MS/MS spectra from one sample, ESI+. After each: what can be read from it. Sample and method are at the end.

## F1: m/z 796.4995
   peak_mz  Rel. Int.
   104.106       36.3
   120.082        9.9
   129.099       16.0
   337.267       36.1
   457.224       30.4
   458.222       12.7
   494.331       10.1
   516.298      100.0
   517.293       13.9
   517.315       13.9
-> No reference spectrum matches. No confident formula. Low-mass fragments fit 120.082 C8H10N+, 104.106 C5H14NO+. Retention 6.3 min.

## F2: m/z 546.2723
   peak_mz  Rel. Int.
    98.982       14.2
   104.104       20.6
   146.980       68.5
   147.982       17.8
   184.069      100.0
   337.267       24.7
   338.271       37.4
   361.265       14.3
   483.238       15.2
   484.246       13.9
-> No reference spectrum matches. No confident formula. Retention 6.3 min.

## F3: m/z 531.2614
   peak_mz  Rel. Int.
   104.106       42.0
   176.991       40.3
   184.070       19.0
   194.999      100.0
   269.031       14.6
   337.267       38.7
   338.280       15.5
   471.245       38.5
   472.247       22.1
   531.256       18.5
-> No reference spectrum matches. No confident formula. Low-mass fragments fit 104.106 C5H14NO+. Retention 6.5 min.

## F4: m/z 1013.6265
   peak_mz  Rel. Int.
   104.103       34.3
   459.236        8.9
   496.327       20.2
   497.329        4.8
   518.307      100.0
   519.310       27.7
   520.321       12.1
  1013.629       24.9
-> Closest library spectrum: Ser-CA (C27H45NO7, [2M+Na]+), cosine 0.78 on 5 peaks; too weak to name it. No confident formula. Retention 6.7 min.

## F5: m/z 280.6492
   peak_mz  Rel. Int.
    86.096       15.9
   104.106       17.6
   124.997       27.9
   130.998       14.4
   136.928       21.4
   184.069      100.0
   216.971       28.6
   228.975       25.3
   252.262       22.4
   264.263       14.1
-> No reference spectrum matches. No confident formula. Retention 6.9 min.

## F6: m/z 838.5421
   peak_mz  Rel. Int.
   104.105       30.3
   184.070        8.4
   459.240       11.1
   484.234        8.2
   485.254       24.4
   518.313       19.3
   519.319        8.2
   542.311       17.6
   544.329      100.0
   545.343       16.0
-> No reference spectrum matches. No confident formula. Retention 7.0 min.

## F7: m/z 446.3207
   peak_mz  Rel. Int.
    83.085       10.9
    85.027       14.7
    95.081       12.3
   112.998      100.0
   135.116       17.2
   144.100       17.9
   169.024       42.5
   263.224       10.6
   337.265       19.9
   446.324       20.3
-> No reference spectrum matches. No confident formula. Low-mass fragments fit 83.085 C6H11+. Retention 7.1 min.

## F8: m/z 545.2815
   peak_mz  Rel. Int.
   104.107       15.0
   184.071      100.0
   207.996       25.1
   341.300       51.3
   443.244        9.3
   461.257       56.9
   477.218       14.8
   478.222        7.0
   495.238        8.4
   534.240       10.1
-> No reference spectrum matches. No confident formula. Mass differences fit C5H8 to 477.218. Low-mass fragments fit 104.107 C5H14NO+. Retention 7.2 min.

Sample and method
Organism or sample type: Mus musculus
Acquired on: maXis
Health: healthy
Background: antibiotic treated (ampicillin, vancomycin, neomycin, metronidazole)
Extract: methanol-water (7:3)
Material: duodenum
Method: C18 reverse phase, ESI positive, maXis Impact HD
Treatment: gavage of phenylalanocholic, leucocholic and tyrosocholic acid mix
Study: Antibiotic Mice All Tissue
